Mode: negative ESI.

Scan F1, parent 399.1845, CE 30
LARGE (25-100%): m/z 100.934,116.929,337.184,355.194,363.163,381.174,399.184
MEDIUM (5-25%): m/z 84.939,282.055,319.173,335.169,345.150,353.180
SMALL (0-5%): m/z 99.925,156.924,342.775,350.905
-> Mass differences fit H2O to 381.174, 2 H2O to 363.163, CO2 to 355.194. RT = 6.1 min

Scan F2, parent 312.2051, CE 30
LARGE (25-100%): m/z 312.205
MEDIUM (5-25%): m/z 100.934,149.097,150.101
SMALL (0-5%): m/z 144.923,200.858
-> Tentative composition C21H27O2-. What was isolated is the M+1 isotope of that ion. RT = 6.0 min

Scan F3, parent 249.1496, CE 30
LARGE (25-100%): m/z 249.150 [C15H21O3- (precursor)]
MEDIUM (5-25%): m/z 205.159 [C14H21O- (loss of CO2)]
SMALL (0-5%): m/z 112.986,137.996,189.051
-> Likely formula C15H22O3 ([M-H]-, ion C15H21O3-). RT = 6.1 min

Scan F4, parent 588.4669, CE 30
LARGE (25-100%): m/z 588.466 [C33H66NO5S- (precursor)]
MEDIUM (5-25%): m/z 255.233 [C16H31O2-]
SMALL (0-5%): m/z 241.217 [C15H29O2-],333.211 [C17H33O4S-]
-> Tentative composition C33H66NO5S-. RT = 6.3 min.
Candidates for C33H67NO5S [M-H]-, with the chance of each: 2-(hexadecanoylamino)-3-hydroxyheptadecane-1-sulfonic acid, CCCCCCCCCCCCCCCC(=O)NC(CS(=O)(=O)O)C(O)CCCCCCCCCCCCCC 0.21 | something else 0.79

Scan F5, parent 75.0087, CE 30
LARGE (25-100%): m/z 75.009 [C2H3O3- (precursor)]
SMALL (0-5%): m/z 47.014 [CH3O2- (loss of CO)],72.993
-> Likely formula C2H4O3 ([M-H]-, ion C2H3O3-). This scan alone may not settle the call. RT = 6.1 min.
Candidates for C2H4O3 [M-H]-, with the chance of each: Glycolic acid, O=C(O)CO 0.39 | Peracetic acid, CC(=O)OO 0.12 | oxirane-2,3-diol, OC1OC1O 0.08 | something else 0.41

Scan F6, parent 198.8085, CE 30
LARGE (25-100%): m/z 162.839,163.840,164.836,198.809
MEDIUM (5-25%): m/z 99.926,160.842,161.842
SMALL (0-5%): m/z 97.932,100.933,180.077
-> Reads as inorganic or metal-containing ion. RT = 6.2 min

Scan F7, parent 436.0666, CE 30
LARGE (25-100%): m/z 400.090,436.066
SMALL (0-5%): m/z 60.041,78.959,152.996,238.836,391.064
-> Mass differences fit HCl to 400.090. RT = 6.1 min

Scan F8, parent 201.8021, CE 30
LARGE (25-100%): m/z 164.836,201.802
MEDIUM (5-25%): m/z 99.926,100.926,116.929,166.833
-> Reads as inorganic or metal-containing ion. RT = 6.1 min

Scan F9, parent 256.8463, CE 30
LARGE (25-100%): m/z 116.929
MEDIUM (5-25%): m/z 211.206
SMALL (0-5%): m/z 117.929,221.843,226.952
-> Reads as inorganic or metal-containing ion. RT = 6.3 min

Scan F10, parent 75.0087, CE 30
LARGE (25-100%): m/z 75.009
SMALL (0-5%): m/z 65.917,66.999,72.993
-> Likely formula C2H4O3 ([M-H]-, ion C2H3O3-). RT = 6.3 min

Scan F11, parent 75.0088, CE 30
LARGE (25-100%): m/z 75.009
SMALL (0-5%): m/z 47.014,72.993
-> Composition C2H3O3-; not identified further. This scan alone may not settle the call. RT = 6.2 min

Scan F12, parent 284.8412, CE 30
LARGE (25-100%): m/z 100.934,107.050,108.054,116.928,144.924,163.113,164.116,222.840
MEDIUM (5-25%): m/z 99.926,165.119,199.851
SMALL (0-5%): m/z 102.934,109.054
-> Reads as inorganic or metal-containing ion. This scan alone may not settle the call. The spectrum may be mixed. RT = 6.1 min

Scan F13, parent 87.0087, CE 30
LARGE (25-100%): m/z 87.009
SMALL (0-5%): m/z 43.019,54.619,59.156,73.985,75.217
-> Composition C3H3O3-; not identified further. This scan alone may not settle the call. RT = 6.3 min

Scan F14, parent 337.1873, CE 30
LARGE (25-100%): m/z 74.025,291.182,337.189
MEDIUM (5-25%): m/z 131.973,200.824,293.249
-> Mass differences fit CH2O2 to 291.182. Fragments with one fitting formula: 74.025 C2H4NO2-. Commonly read as 74.025 (glycinate), though other structures fit. RT = 6.2 min

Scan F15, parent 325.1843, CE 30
LARGE (25-100%): m/z 325.183 [C18H29O3S- (precursor)]
SMALL (0-5%): m/z 116.928,149.097 [C10H13O- (loss of C8H16O2S)]
-> Composition C18H29O3S-; not identified further. RT = 6.2 min

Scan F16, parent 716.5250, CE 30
LARGE (25-100%): m/z 255.233 [C16H31O2-],281.248 [C18H33O2-],680.619,716.523 [C39H75NO8P- (precursor)]
MEDIUM (5-25%): m/z 116.929,152.996 [C3H6O5P-],256.236,383.354,460.282 [C23H43NO6P-],669.625,670.627
SMALL (0-5%): m/z 78.959,100.934,241.218,282.251,381.339,424.382,425.383,426.393,434.265,438.395
-> Likely formula C39H76NO8P ([M-H]-, ion C39H75NO8P-). Likely class: Glycerophospholipids. The spectrum may be mixed. RT = 6.3 min.
Candidates for C39H76NO8P [M-H]-, with the chance of each: LNAPE 16:0/N-18:1, CCCCCCCCC=CCCCCCCCC(=O)NCCOP(=O)(O)OCC(O)COC(=O)CCCCCCCCCCCCCCC 0.24 | CCCCCCC=CCCCCCCCCCC(=O)OCC(O)COP(=O)(O)OCCNC(=O)CCCCCCCCCCCCCCC 0.03 | something else 0.73

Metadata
Organism or sample type: Lacticaseibacillus casei
MS platform: Thermo Orbitrap Exploris 120
Study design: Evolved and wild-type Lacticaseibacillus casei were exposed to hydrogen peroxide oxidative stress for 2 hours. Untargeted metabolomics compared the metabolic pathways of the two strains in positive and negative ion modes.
Material: bacterial cells
Treatment: hydrogen peroxide oxidative stress
Medium: MRS
Time: 2 hours
Dose: 1.5 mM
Genotype: wild type
Method: negative ion mode, reversed phase
Dataset: Study on the metabolic pathways of evolutionary Lacticaseibacillus casei and wild-type Lacticaseibacillus casei under oxidative stress
Repository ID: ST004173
